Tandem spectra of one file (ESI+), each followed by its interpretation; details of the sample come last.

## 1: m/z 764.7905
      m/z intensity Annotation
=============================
  764.790       999 C50H102NO3+ (precursor)
  749.749         7
  748.778        14
  747.769        25
  746.781        21 C50H100NO2+ (H2O lost)
  733.745        16 C49H97O3+ (CH5N lost)
  729.768         6
  521.515        10
  520.511         8
  510.553         6
  509.553        30
  508.549        96 C34H70NO+
  482.524        15
  481.520        56
  480.517       172 C32H66NO+
  452.482         7
  435.458         8
  341.104         7
  330.332         8
  329.326        68
  328.323       285 C20H42NO2+
  311.315        25
  310.313       119 C20H40NO+
  301.295        30
  300.291       128 C18H38NO2+
  292.302         6
  283.283        15
  282.281        66 C18H36NO+
  279.231         9
  219.212         6
  123.117         6
  111.117         8
  109.101         9
   97.101         8
Assignment: A weak lead: Cer 50:0;O2, C50H101NO3, [M+H]+. (p = 0.50). It comes off at 957 s.

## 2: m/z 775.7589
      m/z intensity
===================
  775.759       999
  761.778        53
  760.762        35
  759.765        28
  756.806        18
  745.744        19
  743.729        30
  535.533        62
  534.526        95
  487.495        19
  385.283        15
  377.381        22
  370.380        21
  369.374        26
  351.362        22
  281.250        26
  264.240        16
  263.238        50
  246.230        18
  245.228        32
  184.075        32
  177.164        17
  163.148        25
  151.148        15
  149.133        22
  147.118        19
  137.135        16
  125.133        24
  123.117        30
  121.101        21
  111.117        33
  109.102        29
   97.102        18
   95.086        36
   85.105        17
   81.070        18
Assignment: Precursor loses CH2O to 745.744, CH4O to 743.729. Fragments with one fitting formula: 163.148 C12H19+, 149.133 C11H17+, 147.118 C11H15+, 125.133 C9H17+, 123.117 C9H15+, 121.101 C9H13+, 111.117 C8H15+, 109.102 C8H13+, 97.102 C7H13+, 95.086 C7H11+, 81.070 C6H9+. It comes off at 957 s.

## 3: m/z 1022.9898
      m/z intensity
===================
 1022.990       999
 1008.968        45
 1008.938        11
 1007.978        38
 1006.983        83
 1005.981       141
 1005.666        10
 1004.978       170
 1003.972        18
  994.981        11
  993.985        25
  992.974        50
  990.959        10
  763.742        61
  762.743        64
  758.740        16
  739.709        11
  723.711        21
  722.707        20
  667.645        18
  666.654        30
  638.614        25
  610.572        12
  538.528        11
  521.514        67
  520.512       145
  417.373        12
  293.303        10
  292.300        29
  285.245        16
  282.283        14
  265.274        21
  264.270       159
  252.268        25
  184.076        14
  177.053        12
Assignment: Precursor loses H2O to 1004.978, CH2O to 992.974. It comes off at 957 s.

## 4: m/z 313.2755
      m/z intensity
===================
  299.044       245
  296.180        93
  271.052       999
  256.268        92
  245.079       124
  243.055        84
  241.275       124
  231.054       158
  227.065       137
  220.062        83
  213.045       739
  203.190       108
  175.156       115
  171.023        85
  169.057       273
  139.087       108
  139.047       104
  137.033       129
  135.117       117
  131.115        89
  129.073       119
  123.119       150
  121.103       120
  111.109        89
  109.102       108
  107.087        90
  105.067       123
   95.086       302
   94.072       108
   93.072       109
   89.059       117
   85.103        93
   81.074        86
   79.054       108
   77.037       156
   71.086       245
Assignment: Best ion formula, uncertain: C19H37O3+. Much of the strong signal is not assigned to this ion. It comes off at 957 s.

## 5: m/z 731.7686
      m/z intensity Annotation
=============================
  731.770       336 C50H99O2+ (precursor)
  715.745        91
  369.100       103
  313.274       122
  293.290       127
  283.266       354 C18H35O2+
  266.259       298
  265.252       735 C18H33O+
  263.238       133 C18H31O+
  248.247       309
  247.242       999 C18H31+
  223.207       124 C15H27O+
  209.190       100 C14H25O+
  199.209        98
  195.175       103 C13H23O+
  191.179       158 C14H23+
  185.155       136 C11H21O2+
  184.075        93
  181.158        90 C12H21O+
  177.164       298 C13H21+
  176.152       106
  167.144       192 C11H19O+
  163.150       221 C12H19+
  153.128       245 C10H17O+
  149.133       274 C11H17+
  139.113       188 C9H15O+
  135.117       270 C10H15+
  121.102       113  C9H13+
  111.117       114  C8H15+
  109.101       183  C8H13+
   99.116       153  C7H15+
   97.101       101  C7H13+
   95.086       234  C7H11+
   91.055       149   C7H7+
   85.100       133
   83.086        94  C6H11+
Assignment: Likely formula C50H98O2 ([M+H]+, ion C50H99O2+). (p = 0.75). It comes off at 958 s.
Ranked candidates for C50H98O2 [M+H]+: 29-methylhentriacontyl (Z)-octadec-9-enoate, CCCCCCCCC=CCCCCCCCC(=O)OCCCCCCCCCCCCCCCCCCCCCCCCCCCCC(C)CC, p=0.09; dotriacontan-15-yl (Z)-octadec-9-enoate, CCCCCCCCC=CCCCCCCCC(=O)OC(CCCCCCCCCCCCCC)CCCCCCCCCCCCCCCCC, p=0.04; dotriacontyl (Z)-octadec-9-enoate, CCCCCCCCC=CCCCCCCCC(=O)OCCCCCCCCCCCCCCCCCCCCCCCCCCCCCCCC, p=0.04; something else, p=0.83

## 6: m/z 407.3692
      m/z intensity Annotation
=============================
  407.369       855 C30H47+ (precursor)
  325.292       183 C24H37+ (C6H10 lost)
  271.246       208
  269.228       325 C20H29+ (C10H18 lost)
  255.213       189 C19H27+ (C11H20 lost)
  243.215       197
  231.211       235 C17H27+ (C13H20 lost)
  229.196       219 C17H25+ (C13H22 lost)
  217.197       636 C16H25+ (C14H22 lost)
  215.181       516 C16H23+ (C14H24 lost)
  205.195       177 C15H25+
  203.181       950 C15H23+
  201.171       350
  191.180       316 C14H23+
  189.163       393 C14H21+
  187.149       230 C14H19+
  177.165       394 C13H21+
  175.149       486 C13H19+
  173.131       184
  163.150       440
  161.133       692 C12H17+
  159.116       236
  149.133       610 C11H17+
  147.117       999 C11H15+
  145.101       340 C11H13+
  137.133       453 C10H17+
  135.117       597 C10H15+
  133.102       701 C10H13+
  123.117       485  C9H15+
  121.101       733  C9H13+
  119.085       480  C9H11+
  109.101       878  C8H13+
  107.087       318
  105.070       273   C8H9+
   95.085       553  C7H11+
   91.055       200   C7H7+
Assignment: Best ion formula, uncertain: C30H47+. The call may need more than this one scan. (p = 0.76). It comes off at 958 s.

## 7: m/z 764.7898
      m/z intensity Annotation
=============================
  764.790       999 C50H102NO3+ (precursor)
  748.768        18
  747.764        42 C50H99O3+ (NH3 lost)
  746.778        16 C50H100NO2+ (H2O lost)
  733.745         9
  522.519         7
  521.519        11
  509.550        45
  508.548       106 C34H70NO+
  482.526        13
  481.520        66
  480.518       170 C32H66NO+
  435.458        13 C30H59O+
  329.326        71
  328.323       267 C20H42NO2+
  311.317        18
  311.257         7
  310.312       111 C20H40NO+
  309.279        10
  302.295         7
  301.294        39
  300.292       165 C18H38NO2+
  293.284         7
  283.284        15
  282.281        73 C18H36NO+
  281.250        18 C18H33O2+
  267.271         7
  263.239        11 C18H31O+
  149.133        10
  137.059         7
  135.117         9
  123.117         9
  111.118        14  C8H15+
  109.102         9
   97.104        10
   95.086        13  C7H11+
Assignment: Best ion formula, uncertain: C50H102NO3+. (p = 0.50). It comes off at 959 s.

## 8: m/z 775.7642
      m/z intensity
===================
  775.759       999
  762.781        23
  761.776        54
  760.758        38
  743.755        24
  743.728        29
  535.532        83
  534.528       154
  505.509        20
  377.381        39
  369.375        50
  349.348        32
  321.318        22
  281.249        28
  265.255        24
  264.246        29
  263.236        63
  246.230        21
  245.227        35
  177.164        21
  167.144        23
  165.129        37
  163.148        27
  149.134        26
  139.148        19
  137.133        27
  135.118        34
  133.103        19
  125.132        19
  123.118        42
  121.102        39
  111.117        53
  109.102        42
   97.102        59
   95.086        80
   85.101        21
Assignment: Fragments with one fitting formula: 165.129 C11H17O+, 163.148 C12H19+, 149.134 C11H17+, 139.148 C10H19+, 137.133 C10H17+, 135.118 C10H15+, 123.118 C9H15+, 121.102 C9H13+, 111.117 C8H15+, 109.102 C8H13+, 97.102 C7H13+, 95.086 C7H11+, 85.101 C6H13+. It comes off at 959 s.

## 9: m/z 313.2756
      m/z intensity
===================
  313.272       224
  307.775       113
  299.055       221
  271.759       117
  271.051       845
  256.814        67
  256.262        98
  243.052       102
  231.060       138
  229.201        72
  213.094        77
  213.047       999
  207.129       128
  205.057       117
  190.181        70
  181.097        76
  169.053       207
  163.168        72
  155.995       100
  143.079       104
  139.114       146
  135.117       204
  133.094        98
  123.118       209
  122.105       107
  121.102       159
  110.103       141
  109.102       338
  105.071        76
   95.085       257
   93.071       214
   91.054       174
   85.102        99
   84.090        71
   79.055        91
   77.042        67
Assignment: Best ion formula, uncertain: C19H37O3+. Much of the strong signal is not assigned to this ion. It comes off at 959 s.

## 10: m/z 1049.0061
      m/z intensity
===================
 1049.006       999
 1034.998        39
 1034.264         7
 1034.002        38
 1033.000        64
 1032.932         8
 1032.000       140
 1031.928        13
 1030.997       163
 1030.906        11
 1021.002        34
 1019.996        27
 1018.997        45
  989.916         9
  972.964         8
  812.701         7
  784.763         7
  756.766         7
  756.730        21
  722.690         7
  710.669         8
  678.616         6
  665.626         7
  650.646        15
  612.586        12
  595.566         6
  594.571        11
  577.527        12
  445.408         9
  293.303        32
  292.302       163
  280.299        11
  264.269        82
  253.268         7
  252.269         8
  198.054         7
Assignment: Precursor loses H2O to 1030.997, CH2O to 1018.997. It comes off at 959 s.

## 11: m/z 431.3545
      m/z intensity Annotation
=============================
  431.355        85 C28H47O3+ (precursor)
  277.182        21
  235.137        37
  221.117        56 C13H17O3+
  217.123        55 C14H17O2+
  207.103       106 C12H15O3+
  205.125        43
  203.106        80 C13H15O2+
  193.089       115
  191.109        28
  190.093        27
  189.094        61
  188.083        30
  181.086        60 C10H13O3+
  179.107        43 C11H15O2+
  179.071        45 C10H11O3+
  177.093        34
  175.076        49 C11H11O2+
  173.097        22
  169.074        21
  168.075       126
  167.071       999 C9H11O3+
  165.091        99 C10H13O2+
  165.056        53 C9H9O3+
  161.098        24
  161.060        25
  159.080        27
  157.102        41 C12H13+
  152.078        26
  151.075       223 C9H11O2+
  137.060        54 C8H9O2+
   91.053        23
Assignment: Likely formula C28H46O3 ([M+H]+, ion C28H47O3+). (p = 0.70). It comes off at 960 s.
Ranked candidates for C28H46O3 [M+H]+: CC1=C(C)C2=C(CCC(C)(CCCC(C)CCCC(C)CCCC(C)C)O2)C(=O)C1=O, p=0.11; CC(=CCC1=C(O)C(C)=C(C)C(=O)C1=O)CCCC(C)CCCC(C)CCCC(C)C, p=0.06; Cc1c(O)cc2c(c1C)OC(C)(CCCC(C)CCCC(C)CCCC(C)C)CC2=O, p=0.05; Cc1c(O)cc2c(c1C=O)OC(C)(CCCC(C)CCCC(C)CCCC(C)C)CC2, p=0.03; something else, p=0.75

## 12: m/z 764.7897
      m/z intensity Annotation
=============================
  764.789       999 C50H102NO3+ (precursor)
  749.776        15
  748.768        60
  747.768        86
  746.784        23
  521.519        37
  520.511        23
  509.552        36
  508.548       107 C34H70NO+
  482.523        15
  481.520        51
  480.518       186 C32H66NO+
  463.490        27 C32H63O+
  461.475        15
  435.462        22
  407.428        29 C28H55O+
  389.343        14
  341.107        15
  329.325        52
  328.323       258 C20H42NO2+
  310.312       113 C20H40NO+
  309.285        18
  301.296        44
  300.292       189 C18H38NO2+
  291.270        18 C20H35O+
  282.281        62 C18H36NO+
  281.248        70 C18H33O2+
  263.238        39 C18H31O+
  245.228        49 C18H29+
  207.176        16 C14H23O+
  189.165        18 C14H21+
  161.132        16 C12H17+
  137.061        25
  125.133        21  C9H17+
  109.102        17  C8H13+
   97.100        20
Assignment: Best ion formula, uncertain: C50H102NO3+. (p = 0.50). It comes off at 960 s.

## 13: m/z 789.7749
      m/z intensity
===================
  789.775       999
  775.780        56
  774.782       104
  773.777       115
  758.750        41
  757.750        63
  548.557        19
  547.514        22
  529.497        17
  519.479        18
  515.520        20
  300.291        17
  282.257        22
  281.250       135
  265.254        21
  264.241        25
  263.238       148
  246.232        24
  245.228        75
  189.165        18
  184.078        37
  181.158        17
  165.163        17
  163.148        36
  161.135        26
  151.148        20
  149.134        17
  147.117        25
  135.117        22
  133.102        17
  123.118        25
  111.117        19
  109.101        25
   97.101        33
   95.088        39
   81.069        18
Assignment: Fragments with one fitting formula: 151.148 C11H19+, 147.117 C11H15+, 135.117 C10H15+, 133.102 C10H13+, 123.118 C9H15+, 111.117 C8H15+, 109.101 C8H13+, 97.101 C7H13+. It comes off at 961 s.

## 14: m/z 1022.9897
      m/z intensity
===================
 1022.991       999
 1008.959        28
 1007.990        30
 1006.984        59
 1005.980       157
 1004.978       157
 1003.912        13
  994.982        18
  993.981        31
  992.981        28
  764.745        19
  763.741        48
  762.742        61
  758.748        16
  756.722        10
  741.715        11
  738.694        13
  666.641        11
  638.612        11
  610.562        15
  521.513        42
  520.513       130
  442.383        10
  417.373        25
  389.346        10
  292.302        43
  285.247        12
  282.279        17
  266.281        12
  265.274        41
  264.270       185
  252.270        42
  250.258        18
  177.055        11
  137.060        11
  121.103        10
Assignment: Precursor loses H2O to 1004.978, CH2O to 992.981. It comes off at 961 s.

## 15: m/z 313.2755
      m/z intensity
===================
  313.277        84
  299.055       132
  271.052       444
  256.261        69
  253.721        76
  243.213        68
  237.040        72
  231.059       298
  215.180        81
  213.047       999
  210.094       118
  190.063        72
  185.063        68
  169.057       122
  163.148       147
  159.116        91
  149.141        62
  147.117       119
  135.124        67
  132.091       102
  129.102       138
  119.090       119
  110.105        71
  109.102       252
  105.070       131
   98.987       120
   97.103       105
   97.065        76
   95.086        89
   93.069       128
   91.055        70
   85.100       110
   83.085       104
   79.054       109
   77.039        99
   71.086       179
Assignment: Fragments with one fitting formula: 109.102 C8H13+, 105.070 C8H9+, 95.086 C7H11+, 91.055 C7H7+, 85.100 C6H13+, 83.085 C6H11+, 79.054 C6H7+, 77.039 C6H5+, 71.086 C5H11+. It comes off at 961 s.

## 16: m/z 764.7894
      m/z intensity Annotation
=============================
  764.791       999 C50H102NO3+ (precursor)
  749.769        53
  748.770       156
  747.764       300 C50H99O3+ (NH3 lost)
  522.520        34
  521.520        63
  509.549        36
  508.553       107
  481.517        55
  480.517       121 C32H66NO+
  463.492        86 C32H63O+
  435.456        72 C30H59O+
  379.398        39
  329.325        40
  328.322       279 C20H42NO2+
  310.314       122 C20H40NO+
  301.296        42
  300.293       164 C18H38NO2+
  291.271        46 C20H35O+
  282.281        90 C18H36NO+
  282.252        52
  281.248       266 C18H33O2+
  264.241        57
  263.238       181 C18H31O+
  246.230        32
  245.228       131 C18H29+
  207.179        38
  193.160        31 C13H21O+
  179.144        55 C12H19O+
  161.134        37 C12H17+
  149.134        54 C11H17+
  125.133        38  C9H17+
  121.102        38  C9H13+
  111.117        37  C8H15+
  109.103        32
   95.085        42  C7H11+
Assignment: Best ion formula, uncertain: C50H102NO3+. (p = 0.57). It comes off at 962 s.
